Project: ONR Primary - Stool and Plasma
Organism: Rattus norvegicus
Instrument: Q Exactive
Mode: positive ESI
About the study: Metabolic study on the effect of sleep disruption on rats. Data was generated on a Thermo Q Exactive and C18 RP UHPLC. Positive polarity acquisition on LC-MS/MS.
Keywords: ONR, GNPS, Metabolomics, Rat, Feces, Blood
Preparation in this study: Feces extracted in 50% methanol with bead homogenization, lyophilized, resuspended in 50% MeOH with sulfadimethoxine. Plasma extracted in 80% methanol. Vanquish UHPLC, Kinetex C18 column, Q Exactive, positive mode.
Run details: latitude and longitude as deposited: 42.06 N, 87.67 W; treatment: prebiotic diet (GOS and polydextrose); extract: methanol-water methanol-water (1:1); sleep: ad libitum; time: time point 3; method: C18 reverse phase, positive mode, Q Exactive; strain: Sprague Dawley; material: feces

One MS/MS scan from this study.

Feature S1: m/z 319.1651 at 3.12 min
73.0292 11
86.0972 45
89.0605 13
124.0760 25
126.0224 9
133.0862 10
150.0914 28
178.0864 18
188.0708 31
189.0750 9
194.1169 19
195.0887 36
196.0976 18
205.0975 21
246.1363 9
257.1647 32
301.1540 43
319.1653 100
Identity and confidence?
Ion C17H23N2O4+, likely [M+H]+ of C17H22N2O4; structure open.
Chance of each structure for C17H22N2O4 [M+H]+: CCC(C)C(NC(Cc1c[nH]c2ccccc12)C(=O)O)C(=O)O: 0.07 | CC(C)CC(NC(Cc1c[nH]c2ccccc12)C(=O)O)C(=O)O: 0.06 | O=C(O)CCCCCNC(Cc1c[nH]c2ccccc12)C(=O)O: 0.04 | O=CN(CCc1c[nH]c2ccc(O)cc12)C(=O)CCCCCO: 0.04 | not listed: 0.79
Assigned peaks: 73.0292: C3H5O2+ | 86.0972: C5H12N+ | 124.0760: C7H10NO+ (loss of C10H13NO3) | 150.0914: C9H12NO+ (loss of C8H11NO3) | 178.0864: C10H12NO2+ (loss of C7H11NO2) | 188.0708: C11H10NO2+ (loss of C6H13NO2) | 195.0887: C10H13NO3+• | 196.0976: C10H14NO3+ (loss of C7H9NO) | 205.0975: C11H13N2O2+ (loss of C6H10O2) | 246.1363: C14H18N2O2+• | 257.1647: C16H21N2O+ (loss of CH2O3) | 319.1653: C17H23N2O4+ (precursor)
